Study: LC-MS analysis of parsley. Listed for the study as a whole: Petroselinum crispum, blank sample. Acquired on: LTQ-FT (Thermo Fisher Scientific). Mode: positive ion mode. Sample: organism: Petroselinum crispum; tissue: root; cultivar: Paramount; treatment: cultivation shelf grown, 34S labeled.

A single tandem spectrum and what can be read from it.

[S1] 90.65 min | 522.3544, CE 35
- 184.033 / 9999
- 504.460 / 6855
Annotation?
Best ion formula, uncertain: C26H53NO7P+. This scan alone may not settle the call. Some main peaks are unassigned, so the spectrum may be mixed.
